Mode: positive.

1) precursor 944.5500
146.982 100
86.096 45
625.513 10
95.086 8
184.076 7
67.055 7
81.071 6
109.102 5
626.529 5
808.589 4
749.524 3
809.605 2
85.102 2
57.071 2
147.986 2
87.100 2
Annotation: Fragments with one fitting formula: 109.102 C8H13+, 95.086 C7H11+, 86.096 C5H12N+, 81.071 C6H9+, 67.055 C5H7+. tR 7.7 min.

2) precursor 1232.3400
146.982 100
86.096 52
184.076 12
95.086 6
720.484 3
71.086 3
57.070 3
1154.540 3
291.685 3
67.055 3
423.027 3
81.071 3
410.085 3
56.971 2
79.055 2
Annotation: Fragments with one fitting formula: 95.086 C7H11+, 86.096 C5H12N+. tR 6.9 min.

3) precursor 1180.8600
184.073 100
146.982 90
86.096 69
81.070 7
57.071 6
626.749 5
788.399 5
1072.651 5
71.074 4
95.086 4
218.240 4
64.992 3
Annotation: Fragments with one fitting formula: 86.096 C5H12N+, 81.070 C6H9+, 57.071 C4H9+. tR 7.0 min.

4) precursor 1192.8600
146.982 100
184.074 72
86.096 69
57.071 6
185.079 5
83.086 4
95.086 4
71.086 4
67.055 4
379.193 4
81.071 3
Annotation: Fragments with one fitting formula: 86.096 C5H12N+, 57.071 C4H9+. tR 7.6 min.

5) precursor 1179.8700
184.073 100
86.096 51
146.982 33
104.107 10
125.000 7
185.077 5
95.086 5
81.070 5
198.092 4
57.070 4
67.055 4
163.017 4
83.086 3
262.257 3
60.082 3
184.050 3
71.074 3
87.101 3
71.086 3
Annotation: Fragments with one fitting formula: 104.107 C5H14NO+, 95.086 C7H11+, 86.096 C5H12N+. tR 7.7 min.

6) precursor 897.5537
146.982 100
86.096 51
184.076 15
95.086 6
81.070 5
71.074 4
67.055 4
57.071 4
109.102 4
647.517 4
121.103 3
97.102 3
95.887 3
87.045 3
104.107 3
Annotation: Fragments with one fitting formula: 95.086 C7H11+, 86.096 C5H12N+. Commonly read as 86.096 (leucine or isoleucine immonium), though other structures fit. tR 7.5 min.

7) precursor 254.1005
172.097 100 C8H14NO3+ loss of C2H3NaO2
87.044 51 C4H7O2+
254.100 12 C10H17NNaO5+ (precursor)
173.101 11
194.081 5 C10H12NO3+ loss of H5NaO2
212.240 5
97.102 4 C7H13+
83.086 3
86.061 3
60.045 3
69.071 3
186.114 2
Annotation: Tentatively 2-[acetyl(2-acetyloxyethyl)amino]ethyl acetate, CC(=O)OCCN(CCOC(C)=O)C(C)=O (C10H17NO5, [M+Na]+). Class: Carboxylic acids and derivatives. tR 7.3 min.
Possible structures for C10H17NO5 [M+Na]+ (probability): 2-[acetyl(2-acetyloxyethyl)amino]ethyl acetate, CC(=O)OCCN(CCOC(C)=O)C(C)=O: 0.64; none of these: 0.36

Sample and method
Source: Homo sapiens
MS platform: Q Exactive
Preparation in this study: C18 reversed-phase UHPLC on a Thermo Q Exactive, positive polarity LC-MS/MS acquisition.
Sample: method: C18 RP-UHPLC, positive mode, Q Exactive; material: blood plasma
Study: ONR HumanStudy
Accession: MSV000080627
